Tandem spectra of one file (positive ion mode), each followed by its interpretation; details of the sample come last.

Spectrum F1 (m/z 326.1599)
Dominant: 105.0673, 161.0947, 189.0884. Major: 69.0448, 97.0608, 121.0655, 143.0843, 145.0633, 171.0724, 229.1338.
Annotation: Tentative composition C16H24NO6+. Much of the strong signal is not assigned to this ion. It comes off at 39 s.

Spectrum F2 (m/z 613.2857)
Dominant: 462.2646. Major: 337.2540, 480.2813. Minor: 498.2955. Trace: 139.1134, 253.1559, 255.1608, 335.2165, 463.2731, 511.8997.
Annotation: The ion is C26H49N2O10S2+. It comes off at 28 s.

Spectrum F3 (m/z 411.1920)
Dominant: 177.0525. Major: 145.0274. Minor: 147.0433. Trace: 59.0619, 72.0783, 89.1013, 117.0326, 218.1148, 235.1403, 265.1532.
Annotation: Tentative composition C23H27N2O5+. The call may need more than this one scan. Much of the strong signal is not assigned to this ion. It comes off at 33 s.

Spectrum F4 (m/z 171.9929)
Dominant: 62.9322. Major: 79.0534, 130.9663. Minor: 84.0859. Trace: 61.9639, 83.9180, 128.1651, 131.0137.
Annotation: Likely inorganic or metal-containing ion. This scan alone may not settle the call. It comes off at 67 s.

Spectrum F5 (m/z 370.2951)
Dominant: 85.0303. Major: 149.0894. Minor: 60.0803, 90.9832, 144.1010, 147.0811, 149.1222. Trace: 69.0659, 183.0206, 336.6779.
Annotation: Tentative composition C21H40NO4+. Much of the strong signal is not assigned to this ion. It comes off at 57 s.

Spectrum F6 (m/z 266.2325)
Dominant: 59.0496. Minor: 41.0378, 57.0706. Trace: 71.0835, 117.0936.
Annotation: Tentative composition C13H32NO4+. It comes off at 50 s.
Peak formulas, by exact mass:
  m/z 59.0496 C3H7O+
  m/z 57.0706 C4H9+
  m/z 41.0378 C3H5+

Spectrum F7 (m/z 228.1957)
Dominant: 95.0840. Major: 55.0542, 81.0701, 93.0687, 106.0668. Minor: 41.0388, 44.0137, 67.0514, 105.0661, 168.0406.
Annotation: The ion is C13H26NO2+. This scan alone may not settle the call. Much of the strong signal is not assigned to this ion. It comes off at 41 s.

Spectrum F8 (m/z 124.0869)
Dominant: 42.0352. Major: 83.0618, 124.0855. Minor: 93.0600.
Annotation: The ion is C6H10N3+. This scan alone may not settle the call. It comes off at 22 s.

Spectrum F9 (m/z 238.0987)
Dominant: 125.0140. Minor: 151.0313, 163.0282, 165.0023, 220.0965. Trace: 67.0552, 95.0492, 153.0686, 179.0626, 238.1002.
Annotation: Low-mass fragments fit 95.0492 C6H7O+. It comes off at 36 s.

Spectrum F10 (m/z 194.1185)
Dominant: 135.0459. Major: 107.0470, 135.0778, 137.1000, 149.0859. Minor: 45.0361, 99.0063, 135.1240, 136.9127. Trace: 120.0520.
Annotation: The ion is C11H16NO2+. This scan alone may not settle the call. Much of the strong signal is not assigned to this ion. It comes off at 9 s.

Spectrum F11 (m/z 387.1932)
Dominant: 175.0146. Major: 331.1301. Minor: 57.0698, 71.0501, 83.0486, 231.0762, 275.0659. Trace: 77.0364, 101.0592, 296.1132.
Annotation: Candidate ion formulas, none certain: C19H32O6P+, score 0.20. Low-mass fragments fit 101.0592 C5H9O2+, 83.0486 C5H7O+, 57.0698 C4H9+. It comes off at 52 s.

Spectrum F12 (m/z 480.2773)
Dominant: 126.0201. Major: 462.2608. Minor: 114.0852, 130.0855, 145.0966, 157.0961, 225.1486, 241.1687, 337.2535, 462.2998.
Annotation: Low-mass fragments fit 157.0961 C7H13N2O2+, 145.0966 C6H13N2O2+, 130.0855 C6H12NO2+. It comes off at 33 s.

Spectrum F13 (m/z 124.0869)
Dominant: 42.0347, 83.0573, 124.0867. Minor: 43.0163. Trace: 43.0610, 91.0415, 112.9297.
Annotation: The ion is C6H10N3+. This scan alone may not settle the call. It comes off at 89 s.

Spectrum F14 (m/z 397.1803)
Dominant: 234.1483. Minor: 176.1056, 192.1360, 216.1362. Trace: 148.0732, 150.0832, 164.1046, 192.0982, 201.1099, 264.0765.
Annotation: Tentative composition C19H29N2O5S+. It comes off at 35 s.
Peak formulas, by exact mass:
  m/z 234.1483 C14H20NO2+
  m/z 176.1056 C11H14NO+

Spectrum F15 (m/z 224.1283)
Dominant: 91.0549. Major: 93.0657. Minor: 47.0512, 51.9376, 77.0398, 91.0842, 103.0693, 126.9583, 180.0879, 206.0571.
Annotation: Tentative composition C12H18NO3+. Much of the strong signal is not assigned to this ion. It comes off at 61 s.

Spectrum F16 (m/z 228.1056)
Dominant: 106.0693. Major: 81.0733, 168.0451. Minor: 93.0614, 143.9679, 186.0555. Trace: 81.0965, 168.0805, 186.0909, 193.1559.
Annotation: Tentative composition C11H18NO2S+. The call may need more than this one scan. It comes off at 72 s.

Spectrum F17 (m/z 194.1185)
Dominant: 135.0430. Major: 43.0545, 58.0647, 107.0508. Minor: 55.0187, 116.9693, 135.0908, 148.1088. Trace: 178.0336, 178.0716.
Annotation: Tentative composition C11H16NO2+. This scan alone may not settle the call. It comes off at 47 s.
Peak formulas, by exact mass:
  m/z 135.0430 C8H7O2+
  m/z 58.0647 C3H8N+
  m/z 43.0545 C3H7+

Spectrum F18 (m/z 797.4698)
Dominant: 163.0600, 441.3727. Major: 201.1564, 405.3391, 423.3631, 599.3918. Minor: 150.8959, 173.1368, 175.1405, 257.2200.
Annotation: C42H69O14+; most likely C42H68O14 as [M+H]+. No structure assigned. It comes off at 41 s.

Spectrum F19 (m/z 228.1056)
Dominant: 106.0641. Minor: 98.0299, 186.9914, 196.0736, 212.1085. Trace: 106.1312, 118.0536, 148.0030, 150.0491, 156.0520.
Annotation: C11H18NO2S+; most likely C11H17NO2S as [M+H]+. No structure assigned. This scan alone may not settle the call. It comes off at 21 s.
Peak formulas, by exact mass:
  m/z 106.0641 C7H8N+

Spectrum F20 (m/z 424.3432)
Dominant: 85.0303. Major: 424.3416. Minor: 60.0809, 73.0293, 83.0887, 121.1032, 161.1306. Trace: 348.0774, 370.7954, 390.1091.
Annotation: Tentative composition C25H46NO4+. Much of the strong signal is not assigned to this ion. It comes off at 86 s.

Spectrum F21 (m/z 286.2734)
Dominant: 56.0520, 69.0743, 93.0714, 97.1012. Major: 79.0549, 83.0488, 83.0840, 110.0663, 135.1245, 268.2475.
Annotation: The ion is C17H36NO2+. This scan alone may not settle the call. Much of the strong signal is not assigned to this ion. It comes off at 69 s.

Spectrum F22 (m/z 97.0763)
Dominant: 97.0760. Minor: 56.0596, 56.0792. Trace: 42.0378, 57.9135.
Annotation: The ion is C5H9N2+. This scan alone may not settle the call. It comes off at 10 s.

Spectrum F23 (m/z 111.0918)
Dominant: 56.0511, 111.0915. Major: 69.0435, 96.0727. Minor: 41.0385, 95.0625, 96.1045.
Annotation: The ion is C6H11N2+. This scan alone may not settle the call. Much of the strong signal is not assigned to this ion. It comes off at 7 s.

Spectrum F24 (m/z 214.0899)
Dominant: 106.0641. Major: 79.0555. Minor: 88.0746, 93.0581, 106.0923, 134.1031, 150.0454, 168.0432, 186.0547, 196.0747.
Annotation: Tentative composition C10H16NO2S+. It comes off at 19 s.

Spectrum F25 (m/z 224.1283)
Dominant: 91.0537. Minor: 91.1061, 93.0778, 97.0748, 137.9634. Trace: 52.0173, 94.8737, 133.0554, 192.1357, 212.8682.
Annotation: Tentative composition C12H18NO3+. It comes off at 11 s.
Peak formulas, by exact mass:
  m/z 91.0537 C7H7+
  m/z 52.0173 C3H2N+

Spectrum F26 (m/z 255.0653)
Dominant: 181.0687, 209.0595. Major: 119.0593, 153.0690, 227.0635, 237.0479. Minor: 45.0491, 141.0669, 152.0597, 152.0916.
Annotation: Losses from the precursor: CH2O2 to 209.0595. Low-mass fragments fit 152.0916 C5H14NO4+. It comes off at 44 s.

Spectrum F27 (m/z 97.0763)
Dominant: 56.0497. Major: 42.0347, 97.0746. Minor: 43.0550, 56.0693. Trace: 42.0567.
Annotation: Tentative composition C5H9N2+. It comes off at 75 s.
Peak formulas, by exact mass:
  m/z 97.0746 C5H9N2+ precursor
  m/z 56.0497 C3H6N+
  m/z 43.0550 C3H7+

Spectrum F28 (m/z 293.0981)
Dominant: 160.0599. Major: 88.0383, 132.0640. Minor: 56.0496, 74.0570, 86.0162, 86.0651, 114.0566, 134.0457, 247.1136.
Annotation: Tentative composition C10H17N2O8+. The call may need more than this one scan. It comes off at 39 s.
Peak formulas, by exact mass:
  m/z 160.0599 C6H10NO4+
  m/z 132.0640 C5H10NO3+
  m/z 88.0383 C3H6NO2+
  m/z 56.0496 C3H6N+
Candidates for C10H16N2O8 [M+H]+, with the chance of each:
  EDTA, O=C(O)CN(CCN(CC(=O)O)CC(=O)O)CC(=O)O: 0.48
  other: 0.52

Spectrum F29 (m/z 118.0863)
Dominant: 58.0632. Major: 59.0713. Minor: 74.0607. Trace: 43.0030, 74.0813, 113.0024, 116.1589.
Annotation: The ion is C5H12NO2+. Much of the strong signal is not assigned to this ion. It comes off at 4 s.

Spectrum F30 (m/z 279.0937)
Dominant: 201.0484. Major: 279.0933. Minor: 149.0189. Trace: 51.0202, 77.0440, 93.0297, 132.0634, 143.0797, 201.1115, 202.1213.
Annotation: The ion is C18H16OP+. It comes off at 44 s.

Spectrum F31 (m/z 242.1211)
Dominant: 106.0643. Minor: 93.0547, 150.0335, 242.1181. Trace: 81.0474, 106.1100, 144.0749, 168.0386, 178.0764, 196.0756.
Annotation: C12H20NO2S+; most likely C12H19NO2S as [M+H]+. No structure assigned. This scan alone may not settle the call. It comes off at 5 s.
Peak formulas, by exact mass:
  m/z 242.1181 C12H20NO2S+ precursor
  m/z 106.0643 C7H8N+

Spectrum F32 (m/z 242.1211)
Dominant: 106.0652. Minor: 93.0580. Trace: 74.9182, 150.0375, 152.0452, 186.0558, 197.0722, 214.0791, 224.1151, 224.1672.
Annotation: C12H20NO2S+; most likely C12H19NO2S as [M+H]+. No structure assigned. This scan alone may not settle the call. It comes off at 57 s.
Peak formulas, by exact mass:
  m/z 106.0652 C7H8N+

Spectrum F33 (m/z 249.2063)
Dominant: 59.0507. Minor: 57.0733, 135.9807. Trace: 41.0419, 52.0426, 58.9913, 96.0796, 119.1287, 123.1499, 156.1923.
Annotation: Tentative composition C13H29O4+. This scan alone may not settle the call. Much of the strong signal is not assigned to this ion. It comes off at 56 s.

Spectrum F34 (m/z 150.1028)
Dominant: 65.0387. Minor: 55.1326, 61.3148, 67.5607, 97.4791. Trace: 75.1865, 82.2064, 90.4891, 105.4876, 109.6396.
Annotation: C8H12N3+; most likely C8H11N3 as [M+H]+. No structure assigned. It comes off at 27 s.
Peak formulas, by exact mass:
  m/z 65.0387 C5H5+
Candidates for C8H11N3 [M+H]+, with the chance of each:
  2-benzylguanidine, NC(N)=NCc1ccccc1: 0.37
  C=CC=C(C)C=CN=CN=N: 0.04
  other: 0.59

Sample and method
Organism or sample type: Mus musculus
Study design: Stool and cecal contents from mice were compared across groups: germ free controls, mice humanized with microbiota from an alcoholic cirrhosis donor, and those also treated with Lactobacillus rhamnosus GG. The study asks how alcohol-associated microbiota and LGG affect gut metabolism.
Run details: method: Q-TOF positive mode, MS/MS, CSH column
Title: Metabolomics Workbench ST000321 - GNPS - Effects of LGG on current drinkers gut metabolism
